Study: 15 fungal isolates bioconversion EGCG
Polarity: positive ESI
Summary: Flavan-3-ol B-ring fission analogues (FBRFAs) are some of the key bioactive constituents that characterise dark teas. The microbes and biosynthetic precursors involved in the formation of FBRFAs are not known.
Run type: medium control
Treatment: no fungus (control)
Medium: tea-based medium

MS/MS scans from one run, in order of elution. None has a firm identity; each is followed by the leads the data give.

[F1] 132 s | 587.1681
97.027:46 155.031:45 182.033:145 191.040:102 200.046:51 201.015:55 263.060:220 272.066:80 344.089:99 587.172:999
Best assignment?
Mass differences fit C12H20O10 to 263.060.

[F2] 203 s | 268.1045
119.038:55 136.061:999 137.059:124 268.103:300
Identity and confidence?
Likely Adenosine, Nc1ncnc2c1ncn2C1OC(CO)C(O)C1O (C10H13N5O4, [M+H]+). (p = 0.75).
Candidates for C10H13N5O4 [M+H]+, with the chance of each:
  0.75 Adenosine, Nc1ncnc2c1ncn2C1OC(CO)C(O)C1O
  0.25 not listed

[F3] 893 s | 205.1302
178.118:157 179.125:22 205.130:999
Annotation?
Tentative composition C10H18N2NaO+. This scan alone may not settle the call.

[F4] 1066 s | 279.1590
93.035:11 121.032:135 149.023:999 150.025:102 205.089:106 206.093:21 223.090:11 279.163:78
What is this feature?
Ion C16H23O4+, likely [M+H]+ of C16H22O4; structure open. Class: Benzene and substituted derivatives. This scan alone may not settle the call. (p = 0.93).
Fragment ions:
  149.023 C8H5O3+
Candidates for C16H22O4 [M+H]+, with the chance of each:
  0.10 Dibutyl phthalate, CCCCOC(=O)c1ccccc1C(=O)OCCCC
  0.90 not listed

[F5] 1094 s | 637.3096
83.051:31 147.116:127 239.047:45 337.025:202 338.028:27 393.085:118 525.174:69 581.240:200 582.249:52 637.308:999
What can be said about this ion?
Ion C33H51O8P2+, likely [M+H]+ of C33H50O8P2; structure open. (p = 0.78).
Fragment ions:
  637.308 C33H51O8P2+ precursor
  581.240 C29H43O8P2+
  393.085 C15H23O8P2+
  147.116 C11H15+
Candidates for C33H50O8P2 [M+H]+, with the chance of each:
  0.48 CC(C)(C)c1ccc(OP2(=O)OCC3(CO2)COP(=O)(Oc2ccc(C(C)(C)C)cc2C(C)(C)C)OC3)c(C(C)(C)C)c1
  0.52 not listed

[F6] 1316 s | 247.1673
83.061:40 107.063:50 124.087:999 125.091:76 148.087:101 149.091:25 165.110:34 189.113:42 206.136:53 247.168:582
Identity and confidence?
Tentative composition C12H19N6+. This scan alone may not settle the call. (p = 0.73).
Fragment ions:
  247.168 C12H19N6+ precursor
  189.113 C10H13N4+
  148.087 C8H10N3+
  124.087 C6H10N3+

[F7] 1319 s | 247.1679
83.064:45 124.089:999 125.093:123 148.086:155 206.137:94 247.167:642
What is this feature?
Tentative composition C12H19N6+. This scan alone may not settle the call. (p = 0.72).
Fragment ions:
  247.167 C12H19N6+ precursor
  148.086 C8H10N3+
  124.089 C6H10N3+
